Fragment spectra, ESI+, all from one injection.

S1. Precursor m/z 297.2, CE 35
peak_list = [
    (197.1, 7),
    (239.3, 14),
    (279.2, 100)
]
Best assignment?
Composition C18H33O3+; not identified further. This scan alone may not settle the call. RT 5677 s.

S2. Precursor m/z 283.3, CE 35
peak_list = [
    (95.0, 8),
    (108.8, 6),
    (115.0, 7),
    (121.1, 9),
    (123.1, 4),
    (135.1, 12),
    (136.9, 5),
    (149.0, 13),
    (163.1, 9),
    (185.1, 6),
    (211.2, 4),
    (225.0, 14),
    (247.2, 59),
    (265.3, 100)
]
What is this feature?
Tentative composition C18H35O2+. This scan alone may not settle the call. RT 5749 s.

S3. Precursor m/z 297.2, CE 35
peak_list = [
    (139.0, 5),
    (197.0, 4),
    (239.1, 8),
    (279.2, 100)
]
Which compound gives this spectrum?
Composition C18H33O3+; not identified further. This scan alone may not settle the call. RT 5650 s.

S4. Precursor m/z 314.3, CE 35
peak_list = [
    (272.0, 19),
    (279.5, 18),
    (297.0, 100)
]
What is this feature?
Tentative composition C18H36NO3+. This ion alone may not settle the call. RT 5733 s.

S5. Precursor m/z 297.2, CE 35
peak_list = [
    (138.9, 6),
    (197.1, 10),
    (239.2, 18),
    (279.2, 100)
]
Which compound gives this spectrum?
Tentative composition C18H33O3+. This scan alone may not settle the call. RT 5781 s.

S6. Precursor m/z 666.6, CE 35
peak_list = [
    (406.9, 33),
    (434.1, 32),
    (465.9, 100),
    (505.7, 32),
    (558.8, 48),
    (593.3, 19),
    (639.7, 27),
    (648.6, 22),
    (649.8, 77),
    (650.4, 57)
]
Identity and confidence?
Reads as inorganic or metal-containing ion. (p = 0.65). RT 5909 s.

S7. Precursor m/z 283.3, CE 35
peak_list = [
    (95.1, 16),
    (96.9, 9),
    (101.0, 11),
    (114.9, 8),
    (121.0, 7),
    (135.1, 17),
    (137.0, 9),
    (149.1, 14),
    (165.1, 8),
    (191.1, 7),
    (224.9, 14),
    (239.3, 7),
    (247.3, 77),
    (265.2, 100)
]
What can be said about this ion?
Tentative composition C18H35O2+. This scan alone may not settle the call. RT 5720 s.

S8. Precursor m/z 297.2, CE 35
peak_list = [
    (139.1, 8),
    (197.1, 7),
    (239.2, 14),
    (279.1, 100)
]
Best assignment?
Tentative composition C18H33O3+. This scan alone may not settle the call. RT 5831 s.

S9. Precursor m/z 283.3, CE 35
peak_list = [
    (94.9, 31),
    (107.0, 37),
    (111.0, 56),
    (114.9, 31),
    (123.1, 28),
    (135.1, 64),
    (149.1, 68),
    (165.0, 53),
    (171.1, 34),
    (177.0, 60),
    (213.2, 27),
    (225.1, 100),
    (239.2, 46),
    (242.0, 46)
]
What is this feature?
Tentative composition C18H35O2+. This scan alone may not settle the call. RT 5673 s.

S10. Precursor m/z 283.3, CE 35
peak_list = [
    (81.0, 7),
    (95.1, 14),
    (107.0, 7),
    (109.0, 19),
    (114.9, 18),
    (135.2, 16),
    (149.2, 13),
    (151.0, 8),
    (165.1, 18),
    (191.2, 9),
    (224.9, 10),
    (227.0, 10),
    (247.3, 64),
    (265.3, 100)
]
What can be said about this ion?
Tentative composition C18H35O2+. This scan alone may not settle the call. RT 5900 s.

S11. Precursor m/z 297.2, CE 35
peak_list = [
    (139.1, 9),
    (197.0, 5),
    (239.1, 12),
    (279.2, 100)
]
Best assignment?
Tentative composition C18H33O3+. This scan alone may not settle the call. RT 5726 s.

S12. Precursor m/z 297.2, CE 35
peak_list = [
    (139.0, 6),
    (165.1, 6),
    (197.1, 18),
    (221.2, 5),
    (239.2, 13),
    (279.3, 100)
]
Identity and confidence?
Tentative composition C18H33O3+. This scan alone may not settle the call. RT 5757 s.

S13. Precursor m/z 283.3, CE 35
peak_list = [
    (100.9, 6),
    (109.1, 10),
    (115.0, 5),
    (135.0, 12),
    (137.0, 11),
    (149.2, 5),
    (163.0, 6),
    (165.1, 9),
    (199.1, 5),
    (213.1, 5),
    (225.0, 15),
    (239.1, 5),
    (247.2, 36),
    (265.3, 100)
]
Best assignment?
Tentative composition C18H35O2+. This scan alone may not settle the call. RT 5924 s.

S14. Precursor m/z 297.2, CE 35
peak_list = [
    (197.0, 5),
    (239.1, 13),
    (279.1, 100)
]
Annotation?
Composition C18H33O3+; not identified further. This scan alone may not settle the call. RT 5628 s.

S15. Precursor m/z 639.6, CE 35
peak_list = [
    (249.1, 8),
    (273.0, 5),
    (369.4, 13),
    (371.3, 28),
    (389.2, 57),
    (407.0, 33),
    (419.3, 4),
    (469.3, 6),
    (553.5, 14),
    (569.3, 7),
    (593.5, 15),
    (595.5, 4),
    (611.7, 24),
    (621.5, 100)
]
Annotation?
Tentative composition C39H75O6+. This ion alone may not settle the call. RT 5980 s.

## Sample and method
MS platform: LTQ-FT (Thermo Fisher Scientific)
Run details: a blank or control run
Project: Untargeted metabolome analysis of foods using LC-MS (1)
